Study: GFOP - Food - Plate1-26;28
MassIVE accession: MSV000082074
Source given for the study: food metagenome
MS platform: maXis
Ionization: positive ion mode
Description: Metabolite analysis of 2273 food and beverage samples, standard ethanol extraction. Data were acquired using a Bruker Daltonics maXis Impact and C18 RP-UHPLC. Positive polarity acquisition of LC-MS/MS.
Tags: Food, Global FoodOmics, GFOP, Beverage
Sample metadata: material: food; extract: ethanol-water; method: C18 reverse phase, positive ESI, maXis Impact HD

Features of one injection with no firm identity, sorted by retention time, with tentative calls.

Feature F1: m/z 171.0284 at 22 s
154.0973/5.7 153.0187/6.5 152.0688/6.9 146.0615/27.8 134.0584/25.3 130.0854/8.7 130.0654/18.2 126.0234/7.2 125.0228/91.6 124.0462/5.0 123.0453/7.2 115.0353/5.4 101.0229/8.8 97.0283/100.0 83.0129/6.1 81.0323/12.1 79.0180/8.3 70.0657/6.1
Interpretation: C7H7O5+; most likely C7H6O5 as [M+H]+. No structure assigned. Confidence 0.84.
Fragment ions: m/z 79.0180 C5H3O+ | m/z 81.0323 C5H5O+ | m/z 83.0129 C4H3O2+ | m/z 97.0283 C5H5O2+ | m/z 101.0229 C4H5O3+ | m/z 125.0228 C6H5O3+ | m/z 153.0187 C7H5O4+

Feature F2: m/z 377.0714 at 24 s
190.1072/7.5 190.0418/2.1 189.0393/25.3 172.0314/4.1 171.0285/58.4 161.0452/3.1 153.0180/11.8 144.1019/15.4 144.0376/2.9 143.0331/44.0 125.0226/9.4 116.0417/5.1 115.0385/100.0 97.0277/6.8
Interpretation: Best ion formula, uncertain: C14H17O12+. Confidence 0.82.
Fragment ions: m/z 97.0277 C5H5O2+ | m/z 115.0385 C5H7O3+ | m/z 125.0226 C6H5O3+ | m/z 143.0331 C6H7O4+ | m/z 153.0180 C7H5O4+ | m/z 171.0285 C7H7O5+ | m/z 189.0393 C7H9O6+

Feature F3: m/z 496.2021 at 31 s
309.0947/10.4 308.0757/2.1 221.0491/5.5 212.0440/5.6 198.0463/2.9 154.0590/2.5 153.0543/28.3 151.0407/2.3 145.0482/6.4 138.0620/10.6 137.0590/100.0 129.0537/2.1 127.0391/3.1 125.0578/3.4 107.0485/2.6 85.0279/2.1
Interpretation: Best ion formula, uncertain: C20H34NO13+. Confidence 0.57.
Fragment ions: m/z 137.0590 C8H9O2+ | m/z 145.0482 C6H9O4+ | m/z 153.0543 C8H9O3+
